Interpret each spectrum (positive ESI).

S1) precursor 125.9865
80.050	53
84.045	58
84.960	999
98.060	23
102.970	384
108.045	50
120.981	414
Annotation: Probably not a sample metabolite as such: calcium adduct ion, CaC3H4NO2+. Confidence 0.65. tR 1.3 min.

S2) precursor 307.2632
79.055	119	C6H7+
81.070	999	C6H9+
83.086	77	C6H11+
91.055	48	C7H7+
93.070	155	C7H9+
95.086	926	C7H11+
105.070	64	C8H9+
107.086	126	C8H11+
109.101	557	C8H13+
119.086	73	C9H11+
121.101	131	C9H13+
123.117	315	C9H15+
131.086	85	C10H11+
133.101	61	C10H13+
135.117	116	C10H15+
137.133	122	C10H17+
145.102	57	C11H13+
147.117	60	C11H15+
149.133	80	C11H17+
151.149	47	C11H19+
159.117	58	C12H15+
161.133	54	C12H17+
163.149	60	C12H19+
173.133	84
187.148	59
243.211	157	C18H27+
261.222	154	C18H29O+
307.263	263	precursor
Annotation: C20H35O2+; most likely C20H34O2 as [M+H]+. No structure assigned. Likely class: Fatty Acyls. Confidence 0.97. tR 1.3 min.

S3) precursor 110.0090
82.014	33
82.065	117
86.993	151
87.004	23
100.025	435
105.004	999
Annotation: Probably not a sample metabolite as such: magnesium adduct ion, MgC3H4NO2+. Confidence 0.96. tR 1.3 min.

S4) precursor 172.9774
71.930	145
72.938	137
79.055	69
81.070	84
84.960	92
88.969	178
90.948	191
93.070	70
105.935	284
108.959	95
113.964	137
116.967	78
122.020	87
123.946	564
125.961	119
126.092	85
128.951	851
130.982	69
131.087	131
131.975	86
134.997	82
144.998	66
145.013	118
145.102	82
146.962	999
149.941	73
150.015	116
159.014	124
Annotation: Likely inorganic or metal-containing ion. Confidence 0.80. tR 1.3 min.

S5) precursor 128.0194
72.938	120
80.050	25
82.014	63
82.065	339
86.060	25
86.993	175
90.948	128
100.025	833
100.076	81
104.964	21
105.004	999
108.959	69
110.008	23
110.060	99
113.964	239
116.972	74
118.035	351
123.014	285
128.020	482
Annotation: Probably not a sample metabolite as such: magnesium adduct ion, MgC3H6NO3+. Confidence 0.67. tR 1.3 min.

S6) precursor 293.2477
79.054	112	C6H7+
81.070	999	C6H9+
83.086	74	C6H11+
93.070	151	C7H9+
95.086	865	C7H11+
98.976	71
107.086	123	C8H11+
109.101	560	C8H13+
116.986	108
121.101	112	C9H13+
123.117	356	C9H15+
128.986	81
131.086	70	C10H11+
134.997	84
135.117	122	C10H15+
137.133	127	C10H17+
146.997	112
147.117	82	C11H15+
158.997	73
161.012	78
201.008	150
219.019	122
237.029	135
243.211	115	C18H27+
261.222	118	C18H29O+
265.060	329
283.070	83
293.247	318	precursor
Annotation: Tentatively the lipid FA 18:3 methyl ester (C19H32O2, [M+H]+). Confidence 0.57. tR 1.3 min.

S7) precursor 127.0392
71.050	100	C4H7O+
81.034	155	C5H5O+
81.070	16
84.045	12
84.081	10
84.960	58
85.029	20	C4H5O2+
85.963	22
88.969	24
90.948	14
97.008	13
97.029	12	C5H5O2+
99.004	30
99.044	121	C5H7O2+
100.024	26
102.970	21
105.004	39
106.979	10
109.029	196	C6H5O2+
110.024	33
112.967	16
113.019	77
113.964	20
116.972	41
118.035	17
120.981	23
121.985	12
127.039	999	precursor
Annotation: The ion is C6H7O3+. A better scan would help confirm this. Confidence 0.98. tR 1.3 min.

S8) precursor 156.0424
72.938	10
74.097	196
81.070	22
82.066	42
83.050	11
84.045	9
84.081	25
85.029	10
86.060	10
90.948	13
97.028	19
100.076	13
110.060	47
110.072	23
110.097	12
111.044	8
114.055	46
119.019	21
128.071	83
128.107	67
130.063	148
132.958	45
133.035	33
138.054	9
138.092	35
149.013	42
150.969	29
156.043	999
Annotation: Best ion formula, uncertain: C5H11KNO2+. Another ion of the same compound would help confirm this. tR 1.3 min.

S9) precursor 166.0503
79.055	10	C6H7+
80.050	5
81.070	11
84.960	13
93.070	10
95.049	100	C6H7O+
103.054	7
107.037	10
108.045	25	C6H6NO+
110.060	120	C6H8NO+
120.081	142
121.065	6
122.060	51	C7H8NO+
123.044	46	C7H7O2+
124.076	10
138.055	48	C7H8NO2+
138.092	16
141.055	12
142.967	51
143.002	18
148.076	5
151.027	62	C7H5NO3+•
161.012	64
161.029	20
166.050	999	precursor
Annotation: C8H8NO3+; most likely C8H7NO3 as [M+H]+. No structure assigned. Confidence 0.86. tR 1.3 min.
Structure candidates for C8H7NO3 [M+H]+, most likely first: Coixol, COc1ccc2nc(O)oc2c1 (0.45); 5-methoxy-3H-1,3-benzoxazol-2-one, COc1ccc2oc(=O)[nH]c2c1 (0.11); something else (0.44)

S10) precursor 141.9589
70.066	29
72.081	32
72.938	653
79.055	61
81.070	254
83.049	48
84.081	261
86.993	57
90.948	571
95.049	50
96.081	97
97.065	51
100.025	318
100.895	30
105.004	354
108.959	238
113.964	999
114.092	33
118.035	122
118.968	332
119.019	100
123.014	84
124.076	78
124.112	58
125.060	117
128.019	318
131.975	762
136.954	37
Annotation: Likely inorganic or metal-containing ion. Confidence 0.80. tR 1.3 min.

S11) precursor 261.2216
79.055	224	C6H7+
81.070	254	C6H9+
91.054	143	C7H7+
93.070	294	C7H9+
95.086	257	C7H11+
105.070	172	C8H9+
107.086	238	C8H11+
109.102	118	C8H13+
117.070	81	C9H9+
119.086	121	C9H11+
121.101	277	C9H13+
131.086	188	C10H11+
133.102	120	C10H13+
135.117	215	C10H15+
145.101	158	C11H13+
147.117	128	C11H15+
149.133	142	C11H17+
159.117	128	C12H15+
161.133	101	C12H17+
163.148	138	C12H19+
173.133	152	C13H17+
175.149	83	C13H19+
176.938	37
177.164	77	C13H21+
187.149	125	C14H19+
243.048	156
243.211	607	C18H27+
261.222	999	precursor
Annotation: Tentatively the lipid FA 18:3 (C18H30O2, [M+H-H2O]+). Confidence 0.54. tR 1.3 min.

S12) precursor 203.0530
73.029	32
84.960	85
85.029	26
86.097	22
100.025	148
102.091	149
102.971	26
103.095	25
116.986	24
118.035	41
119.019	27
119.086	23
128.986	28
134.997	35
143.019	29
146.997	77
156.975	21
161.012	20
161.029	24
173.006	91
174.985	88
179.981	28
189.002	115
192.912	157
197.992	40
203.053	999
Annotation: Low-mass fragments fit 73.029 C3H5O2+. No formula scored well. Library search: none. tR 1.3 min.

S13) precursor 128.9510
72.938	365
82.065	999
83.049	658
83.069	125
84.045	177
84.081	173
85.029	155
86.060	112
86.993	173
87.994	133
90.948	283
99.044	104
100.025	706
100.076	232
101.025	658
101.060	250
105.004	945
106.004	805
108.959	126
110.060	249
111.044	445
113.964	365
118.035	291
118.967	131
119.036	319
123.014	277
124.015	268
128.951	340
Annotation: Likely inorganic or metal-containing ion. A better scan would help confirm this. Confidence 0.78. tR 1.4 min.

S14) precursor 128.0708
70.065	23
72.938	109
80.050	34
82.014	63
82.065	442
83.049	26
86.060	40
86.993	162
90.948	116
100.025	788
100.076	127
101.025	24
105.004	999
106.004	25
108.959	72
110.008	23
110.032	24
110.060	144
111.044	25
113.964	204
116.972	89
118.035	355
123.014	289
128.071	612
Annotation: The ion is C6H10NO2+. Some main peaks are unassigned, so the spectrum may be mixed. tR 1.4 min.

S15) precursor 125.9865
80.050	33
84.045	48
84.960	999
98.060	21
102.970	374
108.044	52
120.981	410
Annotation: Probably not a sample metabolite as such: calcium adduct ion, CaC3H4NO2+. Confidence 0.65. tR 1.4 min.

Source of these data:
Study organism: Solanum lycopersicum
Mass spectrometer: Q Exactive
Method: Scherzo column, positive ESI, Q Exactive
Material: soil
Extract: methanol-water (1:1)
Title: Tomato Endophyte Positive Mode
